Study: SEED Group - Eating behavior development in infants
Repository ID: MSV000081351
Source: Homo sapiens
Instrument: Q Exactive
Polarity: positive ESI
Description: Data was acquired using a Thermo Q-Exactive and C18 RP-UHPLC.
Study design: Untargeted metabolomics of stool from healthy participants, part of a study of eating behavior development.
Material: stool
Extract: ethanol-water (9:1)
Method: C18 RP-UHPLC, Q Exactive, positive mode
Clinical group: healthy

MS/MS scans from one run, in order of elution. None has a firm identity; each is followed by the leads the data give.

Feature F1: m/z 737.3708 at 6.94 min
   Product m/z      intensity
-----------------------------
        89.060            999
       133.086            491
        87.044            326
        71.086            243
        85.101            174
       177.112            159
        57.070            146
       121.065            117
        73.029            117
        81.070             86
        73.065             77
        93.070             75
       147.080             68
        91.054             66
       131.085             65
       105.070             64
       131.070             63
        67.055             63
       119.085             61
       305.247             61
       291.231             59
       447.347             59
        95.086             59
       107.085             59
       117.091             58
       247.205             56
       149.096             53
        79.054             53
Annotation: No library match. Ranked ion formulas (unconfirmed): C38H57O14+ (100% of fragment height); C33H57N2O16+ (100% of fragment height). By mass alone: 149.096 C10H13O+, 131.085 C10H11+, 131.070 C6H11O3+, 121.065 C8H9O+, 119.085 C9H11+, 107.085 C8H11+, 105.070 C8H9+, 95.086 C7H11+, 93.070 C7H9+, 91.054 C7H7+, 89.060 C4H9O2+, 87.044 C4H7O2+, 85.101 C6H13+, 81.070 C6H9+, 79.054 C6H7+, 73.065 C4H9O+, 73.029 C3H5O2+, 71.086 C5H11+, 67.055 C5H7+, 57.070 C4H9+. Commonly read as 89.060 (polyethylene glycol unit), though other structures fit.

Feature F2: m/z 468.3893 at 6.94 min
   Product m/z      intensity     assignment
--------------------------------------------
        89.060            999
       133.086            439
        57.070            257        C4H9+
        71.086            245       C5H11+
        85.101            185       C6H13+
       177.112            119
       451.363             82 C24H51O7+ (loss of NH3)
       283.175             76    C12H27O7+
        73.065             56       C4H9O+
       257.247             50    C16H33O2+
        97.101             43       C7H13+
Annotation: [M+NH4]+ of C24H50O7; a weak lead is Hexaethylene glycol monododecyl ether, CCCCCCCCCCCCOCCOCCOCCOCCOCCOCCO or something close to it. Likely class: Organooxygen compounds. Confidence 0.57.
Structure candidates for C24H50O7 [M+NH4]+, most likely first: 0.57 Hexaethylene glycol monododecyl ether, CCCCCCCCCCCCOCCOCCOCCOCCOCCOCCO; 0.43 other

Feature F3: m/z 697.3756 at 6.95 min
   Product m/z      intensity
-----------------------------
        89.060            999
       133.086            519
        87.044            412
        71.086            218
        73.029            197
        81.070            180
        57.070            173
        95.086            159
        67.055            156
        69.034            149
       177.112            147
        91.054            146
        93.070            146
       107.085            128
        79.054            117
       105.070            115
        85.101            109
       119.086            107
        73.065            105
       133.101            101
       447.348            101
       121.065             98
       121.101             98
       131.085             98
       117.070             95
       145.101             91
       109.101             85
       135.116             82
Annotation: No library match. Ranked ion formulas (unconfirmed): C36H57O13+ (100% of fragment height). By mass alone: 145.101 C11H13+, 135.116 C10H15+, 131.085 C10H11+, 121.101 C9H13+, 119.086 C9H11+, 117.070 C9H9+, 109.101 C8H13+, 107.085 C8H11+, 105.070 C8H9+, 95.086 C7H11+, 93.070 C7H9+, 91.054 C7H7+, 89.060 C4H9O2+, 87.044 C4H7O2+, 85.101 C6H13+, 81.070 C6H9+, 79.054 C6H7+, 73.065 C4H9O+, 73.029 C3H5O2+, 71.086 C5H11+, 69.034 C4H5O+, 67.055 C5H7+, 57.070 C4H9+. Commonly read as 89.060 (polyethylene glycol unit), though other structures fit.

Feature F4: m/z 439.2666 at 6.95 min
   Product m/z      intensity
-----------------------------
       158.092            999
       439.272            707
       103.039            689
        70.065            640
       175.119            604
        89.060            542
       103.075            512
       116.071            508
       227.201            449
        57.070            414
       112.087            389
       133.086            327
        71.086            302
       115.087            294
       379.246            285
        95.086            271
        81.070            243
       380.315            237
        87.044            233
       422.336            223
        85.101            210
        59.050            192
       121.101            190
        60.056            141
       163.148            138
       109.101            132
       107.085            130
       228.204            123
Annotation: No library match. No confident formula. Mass differences fit C2H4O2 to 379.246. By mass alone: 163.148 C12H19+, 121.101 C9H13+, 116.071 C5H10NO2+, 115.087 C5H11N2O+, 112.087 C5H10N3+, 109.101 C8H13+, 107.085 C8H11+, 103.075 C5H11O2+, 103.039 C4H7O3+, 95.086 C7H11+, 89.060 C4H9O2+, 87.044 C4H7O2+, 85.101 C6H13+, 81.070 C6H9+, 71.086 C5H11+, 70.065 C4H8N+, 59.050 C3H7O+, 57.070 C4H9+. Commonly read as 89.060 (polyethylene glycol unit), 70.065 (proline immonium), though other structures fit.

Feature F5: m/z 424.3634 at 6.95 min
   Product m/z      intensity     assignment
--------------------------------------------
        89.060            999
        85.028            585      C4H5O2+
       133.086            460
        71.086            253       C5H11+
        57.070            253        C4H9+
        85.101            182       C6H13+
       407.337            143 C22H47O6+ (loss of NH3)
       239.149            127    C10H23O6+
        60.081             87
       177.112             82
        69.070             64        C5H9+
        97.101             50       C7H13+
        83.086             50       C6H11+
        73.065             42       C4H9O+
Annotation: [M+NH4]+ of C22H46O6; a weak lead is Laureth-5, CCCCCCCCCCCCOCCOCCOCCOCCOCCO or something close to it. Confidence 0.68.
Structure candidates for C22H46O6 [M+NH4]+, most likely first: 0.68 Laureth-5, CCCCCCCCCCCCOCCOCCOCCOCCOCCO; 0.32 other

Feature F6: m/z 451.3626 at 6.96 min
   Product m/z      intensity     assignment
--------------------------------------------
        89.060            999
       133.086            368
        57.070            265        C4H9+
        71.086            264       C5H11+
        85.101            197       C6H13+
       177.112             78
       451.360             69 C24H51O7+ (precursor)
        69.070             52        C5H9+
       447.347             52
        73.065             50       C4H9O+
        87.044             50      C4H7O2+
Annotation: [M+H]+ of C24H50O7; a weak lead is Hexaethylene glycol monododecyl ether, CCCCCCCCCCCCOCCOCCOCCOCCOCCOCCO or something close to it. Confidence 0.55.
Structure candidates for C24H50O7 [M+H]+, most likely first: 0.55 Hexaethylene glycol monododecyl ether, CCCCCCCCCCCCOCCOCCOCCOCCOCCOCCO; 0.45 other

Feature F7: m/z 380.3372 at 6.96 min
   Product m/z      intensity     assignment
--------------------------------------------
        89.060            999
       133.086            367
        57.070            259        C4H9+
       195.123            248     C8H19O5+
        71.086            247       C5H11+
       363.310            219 C20H43O5+ (loss of NH3)
        85.101            181       C6H13+
       177.112             77
       107.070             67     C4H11O3+
       151.096             52     C6H15O4+
Annotation: Likely 3,6,9,12-Tetraoxatetracosan-1-ol, CCCCCCCCCCCCOCCOCCOCCOCCO or a close isomer (C20H42O5, [M+NH4]+). Confidence 0.80.
Structure candidates for C20H42O5 [M+NH4]+, most likely first: 0.80 3,6,9,12-Tetraoxatetracosan-1-ol, CCCCCCCCCCCCOCCOCCOCCOCCO; 0.05 2-[2-[2-[2-(5-methylundecoxy)ethoxy]ethoxy]ethoxy]ethanol, CCCCCCC(C)CCCCOCCOCCOCCOCCO; 0.15 other

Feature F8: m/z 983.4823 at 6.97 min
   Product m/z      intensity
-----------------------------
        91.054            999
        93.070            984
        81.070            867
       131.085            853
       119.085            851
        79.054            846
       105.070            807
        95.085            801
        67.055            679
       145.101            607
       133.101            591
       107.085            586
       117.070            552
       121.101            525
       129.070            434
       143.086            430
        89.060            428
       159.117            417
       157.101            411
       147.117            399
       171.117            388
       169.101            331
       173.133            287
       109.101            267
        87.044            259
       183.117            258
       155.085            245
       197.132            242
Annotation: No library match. No confident formula. By mass alone: 173.133 C13H17+, 171.117 C13H15+, 169.101 C13H13+, 159.117 C12H15+, 157.101 C12H13+, 155.085 C12H11+, 147.117 C11H15+, 145.101 C11H13+, 143.086 C11H11+, 131.085 C10H11+, 129.070 C10H9+, 121.101 C9H13+, 119.085 C9H11+, 117.070 C9H9+, 109.101 C8H13+, 107.085 C8H11+, 105.070 C8H9+, 95.085 C7H11+, 93.070 C7H9+, 91.054 C7H7+, 89.060 C4H9O2+, 87.044 C4H7O2+, 81.070 C6H9+, 79.054 C6H7+, 67.055 C5H7+. Commonly read as 91.054 (benzyl or tropylium), 89.060 (polyethylene glycol unit), though other structures fit.

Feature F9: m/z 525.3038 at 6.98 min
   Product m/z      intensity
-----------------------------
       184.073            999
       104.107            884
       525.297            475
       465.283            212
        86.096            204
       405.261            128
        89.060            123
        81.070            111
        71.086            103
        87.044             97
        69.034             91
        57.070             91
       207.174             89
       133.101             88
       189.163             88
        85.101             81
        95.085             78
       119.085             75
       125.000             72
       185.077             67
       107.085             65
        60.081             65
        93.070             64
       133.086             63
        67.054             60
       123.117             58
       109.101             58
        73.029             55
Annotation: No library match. No confident formula. Mass differences fit C2H4O2 to 465.283. By mass alone: 123.117 C9H15+, 119.085 C9H11+, 109.101 C8H13+, 107.085 C8H11+, 104.107 C5H14NO+, 95.085 C7H11+, 93.070 C7H9+, 89.060 C4H9O2+, 87.044 C4H7O2+, 86.096 C5H12N+, 85.101 C6H13+, 81.070 C6H9+, 73.029 C3H5O2+, 71.086 C5H11+, 69.034 C4H5O+, 67.054 C5H7+, 60.081 C3H10N+, 57.070 C4H9+. Commonly read as 104.107 (choline), though other structures fit.

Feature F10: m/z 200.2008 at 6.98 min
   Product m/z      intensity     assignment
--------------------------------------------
       200.201            999 C12H26NO+ (precursor)
        57.070            672        C4H9+
       163.028            507
        69.070            411        C5H9+
        84.081            342      C5H10N+
        71.086            304       C5H11+
        70.065            296       C4H8N+
       189.044            240
       119.002            239
       113.036            238
       125.002            231
       154.087            222
        74.097            214      C4H12N+
       154.122            208
       188.125            197
       182.117            195
        83.086            187       C6H11+
       104.031            175
        55.055            172        C4H7+
       179.119            162
       126.091            160
       154.159            160 C10H20N+ (loss of C2H6O)
        86.096            155      C5H12N+
        56.965            154
        97.101            144       C7H13+
       128.950            142
        95.086            133       C7H11+
       134.996            127
Annotation: Ion C12H26NO+, likely [M+H]+ of C12H25NO; structure open. Confidence 0.75.
Structure candidates for C12H25NO [M+H]+, most likely first: 0.10 1-nitrosododecane, CCCCCCCCCCCCN=O; 0.90 other

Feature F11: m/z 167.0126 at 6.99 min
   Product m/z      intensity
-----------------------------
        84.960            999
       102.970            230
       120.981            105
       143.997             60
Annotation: Reads as inorganic or metal-containing ion. Confidence 0.80.

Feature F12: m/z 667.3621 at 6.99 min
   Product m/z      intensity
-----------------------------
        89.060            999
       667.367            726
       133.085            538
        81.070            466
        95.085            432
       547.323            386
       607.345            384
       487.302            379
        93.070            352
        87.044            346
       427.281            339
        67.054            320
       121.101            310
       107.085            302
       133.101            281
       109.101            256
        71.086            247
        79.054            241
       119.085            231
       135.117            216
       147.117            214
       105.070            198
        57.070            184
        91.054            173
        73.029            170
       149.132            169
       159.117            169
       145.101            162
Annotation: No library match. Ranked ion formulas (unconfirmed): C30H55N2O14+ (100% of fragment height). Mass differences fit C6H12O6 to 487.302. By mass alone: 159.117 C12H15+, 149.132 C11H17+, 147.117 C11H15+, 145.101 C11H13+, 135.117 C10H15+, 121.101 C9H13+, 119.085 C9H11+, 109.101 C8H13+, 107.085 C8H11+, 105.070 C8H9+, 95.085 C7H11+, 93.070 C7H9+, 91.054 C7H7+, 89.060 C4H9O2+, 87.044 C4H7O2+, 81.070 C6H9+, 79.054 C6H7+, 73.029 C3H5O2+, 71.086 C5H11+, 67.054 C5H7+, 57.070 C4H9+. Commonly read as 91.054 (benzyl or tropylium), 89.060 (polyethylene glycol unit), though other structures fit.

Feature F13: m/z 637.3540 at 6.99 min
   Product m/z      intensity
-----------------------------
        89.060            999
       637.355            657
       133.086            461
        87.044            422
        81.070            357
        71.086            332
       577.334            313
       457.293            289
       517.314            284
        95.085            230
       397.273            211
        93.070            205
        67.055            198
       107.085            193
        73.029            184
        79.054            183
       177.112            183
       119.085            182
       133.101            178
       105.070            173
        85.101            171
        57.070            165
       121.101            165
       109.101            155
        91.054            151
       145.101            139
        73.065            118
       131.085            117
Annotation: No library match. Ranked ion formulas (unconfirmed): C34H53O11+ (100% of fragment height). Mass differences fit C2H4O2 to 577.334, C6H12O6 to 457.293. By mass alone: 145.101 C11H13+, 131.085 C10H11+, 121.101 C9H13+, 119.085 C9H11+, 109.101 C8H13+, 107.085 C8H11+, 105.070 C8H9+, 95.085 C7H11+, 93.070 C7H9+, 91.054 C7H7+, 89.060 C4H9O2+, 87.044 C4H7O2+, 85.101 C6H13+, 81.070 C6H9+, 79.054 C6H7+, 73.065 C4H9O+, 73.029 C3H5O2+, 71.086 C5H11+, 67.055 C5H7+, 57.070 C4H9+. Commonly read as 91.054 (benzyl or tropylium), 89.060 (polyethylene glycol unit), though other structures fit.

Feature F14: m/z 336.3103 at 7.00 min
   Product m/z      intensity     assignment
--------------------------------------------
        89.060            999
       151.096            537     C6H15O4+
        57.070            265        C4H9+
       133.086            260
        71.086            242       C5H11+
        85.101            172       C6H13+
       319.284            131 C18H39O4+ (loss of NH3)
       107.070             58     C4H11O3+
Annotation: Likely Triethylene Glycol Monododecyl Ether, CCCCCCCCCCCCOCCOCCOCCO or a close isomer (C18H38O4, [M+NH4]+). Likely class: Organooxygen compounds. Confidence 0.71.
Structure candidates for C18H38O4 [M+NH4]+, most likely first: 0.71 Triethylene Glycol Monododecyl Ether, CCCCCCCCCCCCOCCOCCOCCO; 0.06 2-[2-[2-(10-methylundecoxy)ethoxy]ethoxy]ethanol, CC(C)CCCCCCCCCOCCOCCOCCO; 0.05 2-[2-[2-(3-methylundecoxy)ethoxy]ethoxy]ethanol, CCCCCCCCC(C)CCOCCOCCOCCO; 0.04 2-[2-[2-(9-methylundecoxy)ethoxy]ethoxy]ethanol, CCC(C)CCCCCCCCOCCOCCOCCO; 0.03 2-[2-[2-(5-methylundecoxy)ethoxy]ethoxy]ethanol, CCCCCCC(C)CCCCOCCOCCOCCO; 0.11 other

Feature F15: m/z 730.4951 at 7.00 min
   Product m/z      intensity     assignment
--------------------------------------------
       227.201            999    C14H27O2+
        73.029            312      C3H5O2+
        89.060            247      C4H9O2+
       133.086            131
        87.044             90      C4H7O2+
        71.086             63       C5H11+
       228.204             49
       117.055             49      C5H9O3+
        81.070             48        C6H9+
        57.070             47        C4H9+
        95.085             45       C7H11+
Annotation: [M+NH4]+ of C35H68O14; a weak lead is CCCCCCCCCCCC(=O)OCCOCCOCCOCCOCCOCCOCCOCCOCCOCCOCCC(=O)O or something close to it. Confidence 0.51.
Structure candidates for C35H68O14 [M+NH4]+, most likely first: 0.35 CCCCCCCCCCCC(=O)OCCOCCOCCOCCOCCOCCOCCOCCOCCOCCOCCC(=O)O; 0.18 CCCCCCCCCCCC(=O)OCCOCCOCCOCCOCCOCCOCCOCCOCCOCCOCC(=O)OC; 0.47 other

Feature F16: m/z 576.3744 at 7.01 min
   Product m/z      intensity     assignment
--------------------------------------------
       259.242            999      C19H31+
        95.085            757       C7H11+
        81.070            692        C6H9+
       149.132            679      C11H17+
       135.117            587      C10H15+
       109.101            581       C8H13+
       121.101            580       C9H13+
       163.148            504      C12H19+
       107.085            434       C8H11+
        89.060            429      C4H9O2+
       189.164            374      C14H21+
        93.070            368        C7H9+
        67.055            340        C5H7+
       123.117            329       C9H15+
       175.148            328      C13H19+
       147.117            324      C11H15+
       133.101            317
       203.179            303      C15H23+
       161.132            298      C12H17+
       177.164            287      C13H21+
       319.263            281    C21H35O2+
       119.086            223       C9H11+
       133.086            191
        87.044            174      C4H7O2+
        71.086            171       C5H11+
       137.132            170      C10H17+
        79.054            164        C6H7+
       105.070            163        C8H9+
Annotation: Ion C29H54NO10+, likely [M+NH4]+ of C29H50O10; structure open. Confidence 0.77.

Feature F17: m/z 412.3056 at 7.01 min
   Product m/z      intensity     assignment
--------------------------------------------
       148.060            999    C5H10NO4+
       130.050            959     C5H8NO3+
        84.044            428      C4H6NO+
       102.055            322     C4H8NO2+
        95.085            246       C7H11+
        81.070            196        C6H9+
       109.101            149       C8H13+
       121.101            134       C9H13+
       295.151            117
       135.117            114      C10H15+
        67.055            109        C5H7+
       149.132             98      C11H17+
        69.070             91        C5H9+
        85.028             90      C4H5O2+
        93.070             85        C7H9+
       123.117             80       C9H15+
       107.085             77       C8H11+
       233.226             73      C17H29+
        83.086             67       C6H11+
       163.148             62      C12H19+
        97.101             59       C7H13+
       137.132             53      C10H17+
       177.164             44      C13H21+
       343.222             44
       265.253             43     C18H33O+
        57.070             41        C4H9+
        55.055             40        C4H7+
Annotation: Tentatively the lipid FA 18:1 amide of glutamic acid (C23H41NO5, [M+H]+). Confidence 0.52.

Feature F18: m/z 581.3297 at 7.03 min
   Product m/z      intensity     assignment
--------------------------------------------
       581.329            999 C29H50NaO10+ (precursor)
        89.060            810      C4H9O2+
       521.308            564 C27H46NaO8+ (loss of C2H4O2)
       461.287            557  C25H42NaO6+
        95.085            432       C7H11+
       401.266            425  C23H38NaO4+
        81.070            410        C6H9+
       133.086            409
        87.044            277      C4H7O2+
       227.201            254    C14H27O2+
        71.086            252       C5H11+
       109.101            245       C8H13+
        93.070            237        C7H9+
       121.101            234       C9H13+
        67.055            224        C5H7+
       107.086            219       C8H11+
        73.029            205      C3H5O2+
        57.070            193        C4H9+
        85.101            179       C6H13+
       149.133            168      C11H17+
       133.101            165
       115.075            156     C6H11O2+
       135.117            155      C10H15+
        79.054            152        C6H7+
       325.273            148    C20H37O3+
       119.085            142       C9H11+
       177.112            132     C8H17O4+
       161.132            131      C12H17+
Annotation: Ion C29H50NaO10+, likely [M+Na]+ of C29H50O10; structure open. Another ion of the same compound would help confirm this. Confidence 0.71.

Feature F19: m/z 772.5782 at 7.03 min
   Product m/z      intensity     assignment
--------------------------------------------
        57.034            999       C3H5O+
       157.122            468     C9H17O2+
        59.050            333       C3H7O+
        89.060            284      C4H9O2+
        87.044            218      C4H7O2+
        99.080            215      C6H11O+
       115.075            164     C6H11O2+
       133.086            152
        81.070            119        C6H9+
       227.200            107    C14H27O2+
       117.091             87     C6H13O2+
       447.347             86
       101.096             67      C6H13O+
        71.086             66       C5H11+
        95.085             60       C7H11+
        67.054             52        C5H7+
        97.065             47       C6H9O+
        73.029             47      C3H5O2+
       177.112             46     C8H17O4+
        93.070             45        C7H9+
        79.054             43        C6H7+
        85.101             41       C6H13+
Annotation: Best ion formula, uncertain: C39H82NO13+. Confidence 0.51.
Structure candidates for C39H78O13 [M+NH4]+, most likely first: 0.08 C=CCOC(C)COC(C)COC(C)COC(C)COC(C)COC(C)COC(C)COC(C)COC(C)COC(C)COC(C)COC(C)CO (in silico); 0.04 C=CCOCC(C)OCC(C)OCC(C)OCC(C)OCC(C)OCC(C)OCC(C)OCC(C)OCC(C)OCC(C)OCC(C)OCC(C)O (in silico); 0.88 other
